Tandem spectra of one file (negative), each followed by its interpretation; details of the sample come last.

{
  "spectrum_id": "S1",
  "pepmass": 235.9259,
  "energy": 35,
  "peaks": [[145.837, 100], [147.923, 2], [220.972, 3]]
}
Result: Reads as inorganic or metal-containing ion. Observed at 544 s.

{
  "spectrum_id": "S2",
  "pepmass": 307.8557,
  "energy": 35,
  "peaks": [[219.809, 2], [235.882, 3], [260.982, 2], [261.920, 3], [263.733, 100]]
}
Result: Reads as inorganic or metal-containing ion. Observed at 545 s.

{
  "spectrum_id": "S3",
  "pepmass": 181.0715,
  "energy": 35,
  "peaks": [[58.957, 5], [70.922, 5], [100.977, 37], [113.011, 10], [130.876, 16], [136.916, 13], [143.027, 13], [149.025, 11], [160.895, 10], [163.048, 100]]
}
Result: The ion is C6H13O6-. A better scan would help confirm this. Much of the strong signal is not assigned to this ion. Observed at 547 s.

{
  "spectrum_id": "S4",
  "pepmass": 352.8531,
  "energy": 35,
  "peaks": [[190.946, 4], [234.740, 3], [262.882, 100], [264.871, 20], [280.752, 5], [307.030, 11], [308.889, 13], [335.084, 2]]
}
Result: Reads as inorganic or metal-containing ion. Observed at 548 s.

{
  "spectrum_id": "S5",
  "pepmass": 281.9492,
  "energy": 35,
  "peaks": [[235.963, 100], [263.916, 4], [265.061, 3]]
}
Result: Reads as inorganic or metal-containing ion. Observed at 550 s.

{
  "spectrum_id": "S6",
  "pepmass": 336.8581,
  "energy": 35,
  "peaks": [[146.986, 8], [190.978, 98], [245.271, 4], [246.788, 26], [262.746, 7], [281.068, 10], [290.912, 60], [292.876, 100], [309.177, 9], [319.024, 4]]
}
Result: Reads as inorganic or metal-containing ion. Observed at 551 s.

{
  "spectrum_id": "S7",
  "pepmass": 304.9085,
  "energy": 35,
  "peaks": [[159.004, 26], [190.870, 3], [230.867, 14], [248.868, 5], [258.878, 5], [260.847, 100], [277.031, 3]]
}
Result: Reads as inorganic or metal-containing ion. Observed at 554 s.

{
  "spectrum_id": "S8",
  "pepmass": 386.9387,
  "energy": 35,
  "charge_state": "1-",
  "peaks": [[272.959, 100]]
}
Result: Reads as inorganic or metal-containing ion. A better scan would help confirm this. Observed at 556 s.

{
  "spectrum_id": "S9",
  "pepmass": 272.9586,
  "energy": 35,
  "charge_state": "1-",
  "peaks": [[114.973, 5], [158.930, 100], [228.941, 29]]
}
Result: Reads as inorganic or metal-containing ion. A better scan would help confirm this. Observed at 558 s.

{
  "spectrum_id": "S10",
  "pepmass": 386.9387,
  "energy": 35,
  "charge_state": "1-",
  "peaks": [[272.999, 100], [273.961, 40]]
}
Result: Reads as inorganic or metal-containing ion. A better scan would help confirm this. Observed at 559 s.

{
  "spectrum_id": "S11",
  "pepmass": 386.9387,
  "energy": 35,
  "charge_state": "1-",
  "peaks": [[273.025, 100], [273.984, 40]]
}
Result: Reads as inorganic or metal-containing ion. A better scan would help confirm this. Observed at 560 s.

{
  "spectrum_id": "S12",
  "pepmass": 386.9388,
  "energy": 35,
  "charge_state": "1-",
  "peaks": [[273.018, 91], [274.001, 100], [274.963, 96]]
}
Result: Reads as inorganic or metal-containing ion. A better scan would help confirm this. Observed at 562 s.

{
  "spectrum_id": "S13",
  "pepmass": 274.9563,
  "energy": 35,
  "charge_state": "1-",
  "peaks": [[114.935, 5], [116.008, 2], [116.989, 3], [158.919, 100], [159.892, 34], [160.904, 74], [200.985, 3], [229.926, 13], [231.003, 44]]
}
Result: Reads as inorganic or metal-containing ion. Observed at 563 s.

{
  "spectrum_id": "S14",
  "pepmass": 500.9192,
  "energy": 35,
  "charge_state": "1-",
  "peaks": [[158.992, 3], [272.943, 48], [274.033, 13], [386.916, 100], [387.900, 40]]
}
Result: Reads as inorganic or metal-containing ion. Observed at 564 s.

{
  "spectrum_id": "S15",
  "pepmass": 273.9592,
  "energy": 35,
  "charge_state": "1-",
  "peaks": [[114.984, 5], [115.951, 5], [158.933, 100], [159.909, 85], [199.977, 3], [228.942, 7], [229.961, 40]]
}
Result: Reads as inorganic or metal-containing ion. A better scan would help confirm this. Observed at 564 s.

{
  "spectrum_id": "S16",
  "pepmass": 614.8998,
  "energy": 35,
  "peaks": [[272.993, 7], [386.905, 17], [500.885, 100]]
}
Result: Reads as inorganic or metal-containing ion. Observed at 569 s.

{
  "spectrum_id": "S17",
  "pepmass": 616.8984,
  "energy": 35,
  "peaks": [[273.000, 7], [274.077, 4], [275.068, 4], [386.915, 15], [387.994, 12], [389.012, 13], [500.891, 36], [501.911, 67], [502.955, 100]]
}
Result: Reads as inorganic or metal-containing ion. Observed at 572 s.

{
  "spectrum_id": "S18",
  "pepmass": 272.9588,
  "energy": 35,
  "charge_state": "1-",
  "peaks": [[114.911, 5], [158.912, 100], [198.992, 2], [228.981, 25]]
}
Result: Probably not a sample metabolite as such: copper adduct ion, CuC11H7O3Na-. Observed at 591 s.

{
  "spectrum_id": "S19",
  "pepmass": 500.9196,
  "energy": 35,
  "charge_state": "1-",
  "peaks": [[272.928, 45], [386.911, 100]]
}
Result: Reads as inorganic or metal-containing ion. A better scan would help confirm this. Observed at 594 s.

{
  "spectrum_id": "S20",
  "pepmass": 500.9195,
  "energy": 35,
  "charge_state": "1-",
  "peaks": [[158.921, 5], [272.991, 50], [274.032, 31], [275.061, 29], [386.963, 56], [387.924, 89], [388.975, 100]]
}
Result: Reads as inorganic or metal-containing ion. Observed at 597 s.

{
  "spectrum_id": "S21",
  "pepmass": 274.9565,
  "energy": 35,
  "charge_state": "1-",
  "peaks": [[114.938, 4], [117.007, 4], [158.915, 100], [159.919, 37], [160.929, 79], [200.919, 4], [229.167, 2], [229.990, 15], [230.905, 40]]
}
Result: Reads as inorganic or metal-containing ion. Observed at 599 s.

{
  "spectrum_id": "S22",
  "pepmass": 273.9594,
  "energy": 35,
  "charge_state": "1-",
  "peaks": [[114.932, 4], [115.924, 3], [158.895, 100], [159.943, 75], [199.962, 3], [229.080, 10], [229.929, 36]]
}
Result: Reads as inorganic or metal-containing ion. Observed at 603 s.

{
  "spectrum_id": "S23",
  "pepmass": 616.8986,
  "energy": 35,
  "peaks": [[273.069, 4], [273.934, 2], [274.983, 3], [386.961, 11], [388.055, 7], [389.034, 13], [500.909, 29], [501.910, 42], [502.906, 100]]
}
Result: Reads as inorganic or metal-containing ion. Observed at 607 s.

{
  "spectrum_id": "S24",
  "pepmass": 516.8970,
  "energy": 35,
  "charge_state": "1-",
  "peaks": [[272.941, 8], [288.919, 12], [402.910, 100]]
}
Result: Reads as inorganic or metal-containing ion. A better scan would help confirm this. The spectrum may be mixed. Observed at 619 s.

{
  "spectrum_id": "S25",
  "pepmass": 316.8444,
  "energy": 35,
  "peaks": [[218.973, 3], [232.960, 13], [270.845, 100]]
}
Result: Reads as inorganic or metal-containing ion. Observed at 638 s.

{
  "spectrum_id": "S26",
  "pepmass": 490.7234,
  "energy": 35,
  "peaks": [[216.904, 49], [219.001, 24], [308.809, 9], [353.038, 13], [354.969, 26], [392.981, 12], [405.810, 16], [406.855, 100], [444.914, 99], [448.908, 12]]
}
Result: Reads as inorganic or metal-containing ion. Observed at 644 s.

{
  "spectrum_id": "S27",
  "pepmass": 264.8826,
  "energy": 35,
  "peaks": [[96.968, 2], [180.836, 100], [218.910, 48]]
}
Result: Reads as inorganic or metal-containing ion. Observed at 649 s.

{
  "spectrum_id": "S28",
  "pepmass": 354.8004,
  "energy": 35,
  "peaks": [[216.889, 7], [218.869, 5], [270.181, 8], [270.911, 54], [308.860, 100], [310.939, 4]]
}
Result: Reads as inorganic or metal-containing ion. Observed at 653 s.

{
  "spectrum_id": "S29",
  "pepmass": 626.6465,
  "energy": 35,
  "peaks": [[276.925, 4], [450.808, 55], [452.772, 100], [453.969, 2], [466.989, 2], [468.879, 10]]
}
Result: Reads as inorganic or metal-containing ion. Observed at 654 s.

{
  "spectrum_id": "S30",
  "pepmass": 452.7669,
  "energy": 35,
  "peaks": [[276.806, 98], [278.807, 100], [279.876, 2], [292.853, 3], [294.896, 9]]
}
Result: Reads as inorganic or metal-containing ion. Observed at 654 s.

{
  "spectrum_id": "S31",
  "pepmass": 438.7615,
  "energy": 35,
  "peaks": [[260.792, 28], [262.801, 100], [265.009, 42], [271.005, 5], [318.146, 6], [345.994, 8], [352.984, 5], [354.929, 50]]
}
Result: Reads as inorganic or metal-containing ion. Observed at 655 s.

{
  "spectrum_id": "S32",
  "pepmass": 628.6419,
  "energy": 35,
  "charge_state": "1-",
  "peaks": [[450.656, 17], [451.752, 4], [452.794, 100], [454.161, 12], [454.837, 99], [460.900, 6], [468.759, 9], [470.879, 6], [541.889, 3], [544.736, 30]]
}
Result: Reads as inorganic or metal-containing ion. Observed at 658 s.

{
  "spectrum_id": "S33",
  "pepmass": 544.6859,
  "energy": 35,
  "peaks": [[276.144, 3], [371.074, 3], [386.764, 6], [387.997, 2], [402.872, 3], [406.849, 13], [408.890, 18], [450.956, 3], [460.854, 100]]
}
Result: Reads as inorganic or metal-containing ion. The spectrum may be mixed. Observed at 660 s.

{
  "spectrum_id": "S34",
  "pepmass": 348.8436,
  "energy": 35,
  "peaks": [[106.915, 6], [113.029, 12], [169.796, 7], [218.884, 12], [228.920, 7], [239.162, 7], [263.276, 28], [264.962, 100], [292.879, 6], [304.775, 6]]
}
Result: Reads as inorganic or metal-containing ion. Observed at 661 s.

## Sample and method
Listed for the study as a whole: Petroselinum crispum, blank sample
Mass spectrometer: LTQ-FT (Thermo Fisher Scientific)
Sample: cultivar: Paramount; treatment: cultivation shelf grown, 15N labeled; tissue: root; organism: Petroselinum crispum
Project: LC-MS analysis of parsley
